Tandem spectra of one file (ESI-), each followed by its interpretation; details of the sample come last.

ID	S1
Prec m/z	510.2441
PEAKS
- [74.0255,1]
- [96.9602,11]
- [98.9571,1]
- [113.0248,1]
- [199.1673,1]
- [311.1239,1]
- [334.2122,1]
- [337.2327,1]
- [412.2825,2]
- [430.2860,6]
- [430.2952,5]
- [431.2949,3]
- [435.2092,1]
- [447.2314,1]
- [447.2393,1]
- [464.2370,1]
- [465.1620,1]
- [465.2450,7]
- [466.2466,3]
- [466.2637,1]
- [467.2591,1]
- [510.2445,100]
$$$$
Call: Precursor loses SO3 to 430.2860. Observed at 7.2 min. Collision energy 15.

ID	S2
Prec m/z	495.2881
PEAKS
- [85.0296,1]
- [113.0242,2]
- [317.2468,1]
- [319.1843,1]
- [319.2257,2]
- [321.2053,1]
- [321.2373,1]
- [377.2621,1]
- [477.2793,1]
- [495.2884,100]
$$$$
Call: Precursor loses H2O to 477.2793. Tentative formulas, best first: C27H44O6P- (100% of fragment height); C26H43N2O5S- (100% of fragment height); C29H39N2O5- (100% of fragment height). Top candidate: [M-H]- of C27H45O6P. Under C27H44O6P-: assigned ions: 477.2793 C27H42O5P-, 319.2257 C20H31O3-, 317.2468 C21H33O2-, 113.0242 C5H5O3-, 85.0296 C4H5O2-. Observed at 7.3 min. Collision energy 15.

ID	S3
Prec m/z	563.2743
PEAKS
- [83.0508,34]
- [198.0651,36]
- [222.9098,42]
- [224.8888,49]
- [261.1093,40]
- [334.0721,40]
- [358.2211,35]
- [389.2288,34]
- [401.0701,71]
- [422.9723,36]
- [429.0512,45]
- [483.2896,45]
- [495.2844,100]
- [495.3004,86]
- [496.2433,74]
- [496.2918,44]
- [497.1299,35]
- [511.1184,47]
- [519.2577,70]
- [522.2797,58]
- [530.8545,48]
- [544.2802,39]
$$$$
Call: Not annotated. Observed at 7.3 min. Collision energy 15.

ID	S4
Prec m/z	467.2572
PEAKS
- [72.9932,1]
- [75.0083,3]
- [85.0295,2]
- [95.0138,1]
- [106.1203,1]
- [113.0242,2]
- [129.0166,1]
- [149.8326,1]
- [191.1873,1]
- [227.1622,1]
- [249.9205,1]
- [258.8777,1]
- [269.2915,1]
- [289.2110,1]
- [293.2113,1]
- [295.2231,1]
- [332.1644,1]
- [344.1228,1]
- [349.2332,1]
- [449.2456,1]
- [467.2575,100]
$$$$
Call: Precursor loses H2O to 449.2456. Observed at 7.4 min. Collision energy 15.

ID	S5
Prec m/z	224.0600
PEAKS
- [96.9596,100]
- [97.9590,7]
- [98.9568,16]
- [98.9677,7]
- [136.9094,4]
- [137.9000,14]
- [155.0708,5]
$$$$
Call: Reads as multiply charged ion. This ion alone may not settle the call. Estimated probability 0.90. Observed at 7.4 min. Collision energy 15.

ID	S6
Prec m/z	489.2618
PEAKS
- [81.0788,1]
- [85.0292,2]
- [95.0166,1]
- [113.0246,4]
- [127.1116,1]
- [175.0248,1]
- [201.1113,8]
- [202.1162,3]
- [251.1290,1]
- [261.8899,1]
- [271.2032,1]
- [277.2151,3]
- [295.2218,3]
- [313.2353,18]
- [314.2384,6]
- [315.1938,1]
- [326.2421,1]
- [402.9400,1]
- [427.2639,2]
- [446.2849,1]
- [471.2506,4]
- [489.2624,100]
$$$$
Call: Precursor loses H2O to 471.2506. Observed at 7.4 min. Collision energy 15.

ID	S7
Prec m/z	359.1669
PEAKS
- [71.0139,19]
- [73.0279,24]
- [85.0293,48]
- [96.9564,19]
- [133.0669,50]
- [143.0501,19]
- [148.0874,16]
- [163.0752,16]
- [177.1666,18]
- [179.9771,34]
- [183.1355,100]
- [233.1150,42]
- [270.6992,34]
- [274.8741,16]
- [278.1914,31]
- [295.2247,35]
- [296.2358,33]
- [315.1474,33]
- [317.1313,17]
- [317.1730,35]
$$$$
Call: Precursor loses C6H8O6 to 183.1355. Observed at 7.5 min. Collision energy 15.

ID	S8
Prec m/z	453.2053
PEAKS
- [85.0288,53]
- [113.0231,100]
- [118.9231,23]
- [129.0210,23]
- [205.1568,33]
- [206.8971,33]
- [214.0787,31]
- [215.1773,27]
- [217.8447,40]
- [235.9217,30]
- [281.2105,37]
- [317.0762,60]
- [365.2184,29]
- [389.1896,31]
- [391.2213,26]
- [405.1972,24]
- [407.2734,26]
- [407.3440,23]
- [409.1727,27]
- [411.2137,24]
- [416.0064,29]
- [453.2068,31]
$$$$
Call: Precursor loses CH2O2 + H2O to 389.1896. Observed at 7.5 min. Collision energy 15.

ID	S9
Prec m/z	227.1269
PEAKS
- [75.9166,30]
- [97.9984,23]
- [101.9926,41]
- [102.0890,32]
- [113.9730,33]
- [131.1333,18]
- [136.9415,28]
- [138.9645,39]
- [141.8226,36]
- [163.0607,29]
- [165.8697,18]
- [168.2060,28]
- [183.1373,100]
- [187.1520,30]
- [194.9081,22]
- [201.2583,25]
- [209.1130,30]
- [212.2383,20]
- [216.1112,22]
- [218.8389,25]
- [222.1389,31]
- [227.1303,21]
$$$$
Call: Ion formula C12H19O4-; adduct and structure open. A better scan would help confirm this. Some main peaks are unassigned, so the spectrum may be mixed. Observed at 7.6 min. Collision energy 15.

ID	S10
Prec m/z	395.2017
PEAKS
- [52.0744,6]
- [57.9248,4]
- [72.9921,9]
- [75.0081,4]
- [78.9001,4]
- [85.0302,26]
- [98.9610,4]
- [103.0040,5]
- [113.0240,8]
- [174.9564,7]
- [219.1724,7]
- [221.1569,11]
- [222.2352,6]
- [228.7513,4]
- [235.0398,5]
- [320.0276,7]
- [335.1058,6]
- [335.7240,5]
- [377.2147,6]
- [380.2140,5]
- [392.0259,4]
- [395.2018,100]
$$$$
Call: Precursor loses C6H8O6 to 219.1724. Tentative formulas, best first: C20H31N2O4S- (42% of fragment height). Observed at 7.6 min. Collision energy 15.

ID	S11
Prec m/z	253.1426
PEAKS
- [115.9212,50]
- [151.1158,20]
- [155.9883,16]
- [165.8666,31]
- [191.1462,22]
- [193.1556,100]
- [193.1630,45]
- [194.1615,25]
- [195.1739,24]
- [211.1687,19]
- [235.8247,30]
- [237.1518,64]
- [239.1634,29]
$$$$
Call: Ion formula C14H21O4-; adduct and structure open. A better scan would help confirm this. Some main peaks are unassigned, so the spectrum may be mixed. Observed at 7.7 min. Collision energy 15.

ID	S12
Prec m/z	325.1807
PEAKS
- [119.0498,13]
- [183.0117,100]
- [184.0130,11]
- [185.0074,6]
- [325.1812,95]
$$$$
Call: Reads as iron adduct ion (FeC12H33N2O4-). Estimated probability 0.54. Observed at 7.7 min. Collision energy 15.

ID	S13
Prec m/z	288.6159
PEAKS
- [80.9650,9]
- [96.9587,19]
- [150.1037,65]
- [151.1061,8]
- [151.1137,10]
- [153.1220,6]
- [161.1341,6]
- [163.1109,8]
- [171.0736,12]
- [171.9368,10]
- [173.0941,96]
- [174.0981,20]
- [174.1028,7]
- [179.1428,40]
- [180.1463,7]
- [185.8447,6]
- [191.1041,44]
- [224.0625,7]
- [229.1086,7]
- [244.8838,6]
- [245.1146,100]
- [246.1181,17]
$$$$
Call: Unassigned. Observed at 7.7 min. Collision energy 15.

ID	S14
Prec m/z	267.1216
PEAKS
- [80.9373,4]
- [107.0495,7] (C7H7O- loss of C7H12O4)
- [149.8635,5]
- [151.1140,6] (C10H15O- loss of C4H4O4)
- [163.1122,12] (C11H15O- loss of C3H4O4)
- [163.1188,7]
- [177.1218,6]
- [177.1277,5] (C12H17O- loss of C2H2O4)
- [179.1437,100] (C12H19O- loss of C2O4)
- [180.1466,19]
- [207.9485,4]
- [223.1328,96] (C13H19O3- loss of CO2)
- [224.1366,15]
- [228.0956,5]
- [251.0456,12]
$$$$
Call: Ion C14H19O5-, likely [M-H]- of C14H20O5; structure open. A better scan would help confirm this. Estimated probability 0.83. Observed at 7.8 min. Collision energy 15.
Candidates for C14H20O5 [M-H]-, with the chance of each: 0.31 CCCCCc1oc(CCC(=O)O)c(C(=O)O)c1C | 0.03 2-(1-carboxyethyl)-4-methyl-5-pentylfuran-3-carboxylic acid, CCCCCc1oc(C(C)C(=O)O)c(C(=O)O)c1C | 0.66 not listed

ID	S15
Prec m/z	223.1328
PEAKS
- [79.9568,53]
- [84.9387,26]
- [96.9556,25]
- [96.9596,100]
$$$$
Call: Ion formula C13H19O3-; adduct and structure open. A better scan would help confirm this. Some main peaks are unassigned, so the spectrum may be mixed. Observed at 7.8 min. Collision energy 15.

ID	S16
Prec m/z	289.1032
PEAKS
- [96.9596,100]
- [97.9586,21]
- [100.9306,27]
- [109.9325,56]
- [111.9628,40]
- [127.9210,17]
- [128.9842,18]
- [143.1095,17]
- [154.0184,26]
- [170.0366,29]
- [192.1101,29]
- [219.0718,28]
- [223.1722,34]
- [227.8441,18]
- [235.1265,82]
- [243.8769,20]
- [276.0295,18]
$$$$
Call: Tentative composition C14H18NaO5-. This ion alone may not settle the call. Some main peaks are unassigned, so the spectrum may be mixed. Observed at 7.8 min. Collision energy 15.

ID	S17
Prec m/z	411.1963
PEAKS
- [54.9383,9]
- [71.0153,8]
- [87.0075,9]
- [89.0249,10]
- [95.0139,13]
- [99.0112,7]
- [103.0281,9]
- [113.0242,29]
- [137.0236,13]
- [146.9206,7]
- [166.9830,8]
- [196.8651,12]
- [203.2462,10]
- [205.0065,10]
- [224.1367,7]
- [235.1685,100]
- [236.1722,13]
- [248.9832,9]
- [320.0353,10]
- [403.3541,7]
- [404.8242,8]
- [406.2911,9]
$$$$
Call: Unknown. Observed at 8.0 min. Collision energy 15.

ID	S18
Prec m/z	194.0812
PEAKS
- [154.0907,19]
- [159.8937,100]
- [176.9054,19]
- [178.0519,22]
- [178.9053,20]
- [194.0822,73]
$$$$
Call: Ion formula C10H12NO3-; adduct and structure open. A better scan would help confirm this. Some main peaks are unassigned, so the spectrum may be mixed. Observed at 8.0 min. Collision energy 15.

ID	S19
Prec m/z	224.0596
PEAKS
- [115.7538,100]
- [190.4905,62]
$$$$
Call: Tentative composition C7H14NO5S-. A better scan would help confirm this. Some main peaks are unassigned, so the spectrum may be mixed. Observed at 8.0 min. Collision energy 15.

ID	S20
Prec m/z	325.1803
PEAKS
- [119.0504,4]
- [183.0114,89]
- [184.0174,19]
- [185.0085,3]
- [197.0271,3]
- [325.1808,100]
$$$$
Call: Reads as iron adduct ion (FeC12H33N2O4-). Estimated probability 0.54. Observed at 8.1 min. Collision energy 15.

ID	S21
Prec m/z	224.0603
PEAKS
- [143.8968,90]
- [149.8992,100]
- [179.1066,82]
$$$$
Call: Reads as inorganic or metal-containing ion. A better scan would help confirm this. Estimated probability 0.78. Observed at 8.3 min. Collision energy 15.

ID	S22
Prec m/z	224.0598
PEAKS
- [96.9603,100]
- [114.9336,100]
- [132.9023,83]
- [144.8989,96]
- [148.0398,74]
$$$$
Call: Reads as inorganic or metal-containing ion. A better scan would help confirm this. Estimated probability 0.77. Observed at 8.5 min. Collision energy 15.

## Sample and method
MS platform: Waters SYNAPT G2-S
